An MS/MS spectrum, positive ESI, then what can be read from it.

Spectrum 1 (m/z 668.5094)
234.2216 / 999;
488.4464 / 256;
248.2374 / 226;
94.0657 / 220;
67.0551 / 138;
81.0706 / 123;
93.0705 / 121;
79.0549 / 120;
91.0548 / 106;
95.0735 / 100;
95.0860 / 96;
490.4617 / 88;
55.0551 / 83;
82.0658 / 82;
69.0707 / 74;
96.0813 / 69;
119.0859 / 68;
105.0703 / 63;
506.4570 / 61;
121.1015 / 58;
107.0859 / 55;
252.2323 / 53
C38H70NO8+; most likely C38H69NO8 as [M+H]+. No structure assigned. CE 27.5.
Peaks:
506.4570 = C32H60NO3+
488.4464 = C32H58NO2+
252.2323 = C16H30NO+
248.2374 = C17H30N+
234.2216 = C16H28N+
121.1015 = C9H13+
119.0859 = C9H11+
107.0859 = C8H11+
105.0703 = C8H9+
96.0813 = C6H10N+
95.0860 = C7H11+
94.0657 = C6H8N+
93.0705 = C7H9+
91.0548 = C7H7+
82.0658 = C5H8N+
81.0706 = C6H9+
79.0549 = C6H7+
69.0707 = C5H9+
67.0551 = C5H7+
55.0551 = C4H7+

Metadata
Source given for the study: Bletilla striata
Instrument: Q Exactive
Project: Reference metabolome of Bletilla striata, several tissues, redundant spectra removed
